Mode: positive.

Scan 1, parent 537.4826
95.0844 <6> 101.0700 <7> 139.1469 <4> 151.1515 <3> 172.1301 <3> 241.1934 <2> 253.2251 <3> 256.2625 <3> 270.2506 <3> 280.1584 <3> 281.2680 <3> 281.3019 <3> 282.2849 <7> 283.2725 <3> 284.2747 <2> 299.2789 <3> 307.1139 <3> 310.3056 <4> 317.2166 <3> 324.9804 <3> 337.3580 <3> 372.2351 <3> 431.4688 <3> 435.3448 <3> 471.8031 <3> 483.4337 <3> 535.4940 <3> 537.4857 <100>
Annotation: Composition C34H65O4+; not identified further. This ion alone may not settle the call. Elutes at 530 s.

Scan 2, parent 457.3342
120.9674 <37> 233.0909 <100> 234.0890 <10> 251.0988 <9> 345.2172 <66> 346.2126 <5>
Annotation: [M+Na]+ of C24H51O4P, probably Tris(2-ethylhexyl)phosphate, CCCCC(CC)COP(=O)(OCC(CC)CCCC)OCC(CC)CCCC. Likely class: Organic phosphoric acids and derivatives. Confidence 0.83. Elutes at 527 s.
Structure candidates for C24H51O4P [M+Na]+, most likely first: Tris(2-ethylhexyl)phosphate, CCCCC(CC)COP(=O)(OCC(CC)CCCC)OCC(CC)CCCC (0.83) | trioctyl phosphate, CCCCCCCCOP(=O)(OCCCCCCCC)OCCCCCCCC (0.05) | not listed (0.12)
Peak formulas, by exact mass: m/z 233.0909 C8H19NaO4P+ | m/z 345.2172 C16H35NaO4P+

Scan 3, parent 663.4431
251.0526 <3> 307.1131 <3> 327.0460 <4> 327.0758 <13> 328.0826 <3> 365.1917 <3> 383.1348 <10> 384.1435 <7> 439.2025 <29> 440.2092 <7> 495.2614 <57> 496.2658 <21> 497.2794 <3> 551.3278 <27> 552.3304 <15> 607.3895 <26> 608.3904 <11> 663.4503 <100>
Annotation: [M+H]+ of C42H63O4P, probably Tris(2,4-di-tert-butylphenyl)phosphate, CC(C)(C)c1ccc(OP(=O)(Oc2ccc(C(C)(C)C)cc2C(C)(C)C)Oc2ccc(C(C)(C)C)cc2C(C)(C)C)c(C(C)(C)C)c1. Elutes at 589 s.

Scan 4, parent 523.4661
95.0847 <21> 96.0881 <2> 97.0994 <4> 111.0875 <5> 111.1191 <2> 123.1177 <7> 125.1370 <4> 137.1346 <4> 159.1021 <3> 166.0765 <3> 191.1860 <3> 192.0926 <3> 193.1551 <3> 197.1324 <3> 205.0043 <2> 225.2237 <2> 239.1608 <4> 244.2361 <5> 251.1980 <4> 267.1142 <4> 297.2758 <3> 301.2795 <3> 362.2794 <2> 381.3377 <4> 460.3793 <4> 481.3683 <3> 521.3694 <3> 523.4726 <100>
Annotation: Tentative composition C33H63O4+. This ion alone may not settle the call. Elutes at 516 s.

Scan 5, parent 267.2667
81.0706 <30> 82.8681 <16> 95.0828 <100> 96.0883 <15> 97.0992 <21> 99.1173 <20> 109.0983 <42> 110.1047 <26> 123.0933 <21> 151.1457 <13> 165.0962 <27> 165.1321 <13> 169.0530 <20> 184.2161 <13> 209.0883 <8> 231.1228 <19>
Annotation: Tentative composition C18H35O+. Some main peaks are unassigned, so the spectrum may be mixed. Elutes at 485 s.

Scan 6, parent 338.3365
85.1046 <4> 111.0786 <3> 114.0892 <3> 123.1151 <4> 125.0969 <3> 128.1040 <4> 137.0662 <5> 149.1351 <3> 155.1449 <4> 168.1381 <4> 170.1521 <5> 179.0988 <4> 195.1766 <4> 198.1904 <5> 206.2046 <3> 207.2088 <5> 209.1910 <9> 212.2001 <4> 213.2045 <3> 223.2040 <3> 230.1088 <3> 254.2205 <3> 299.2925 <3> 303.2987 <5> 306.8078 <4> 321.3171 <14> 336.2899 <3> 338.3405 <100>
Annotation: Composition C22H44NO+; not identified further. This scan alone may not settle the call. Elutes at 498 s.

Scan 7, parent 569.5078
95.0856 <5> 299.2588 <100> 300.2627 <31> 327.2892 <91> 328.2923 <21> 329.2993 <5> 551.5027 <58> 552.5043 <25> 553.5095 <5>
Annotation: Tentative composition C35H69O5+. Elutes at 540 s.
Peak formulas, by exact mass: m/z 95.0856 C7H11+ | m/z 299.2588 C18H35O3+ | m/z 327.2892 C20H39O3+ | m/z 551.5027 C35H67O4+ loss of H2O

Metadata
Source: Staphylococcus aureus
Acquired on: maXis
Preparation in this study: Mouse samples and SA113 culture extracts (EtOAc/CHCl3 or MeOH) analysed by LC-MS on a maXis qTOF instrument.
Sample: extract: methanol; strain: SA113
Study: Staphylococcus aureus SA113 - Mice atopic dermatitis experiments
Keywords: atopic dermatitis, Staphylococcus aureus
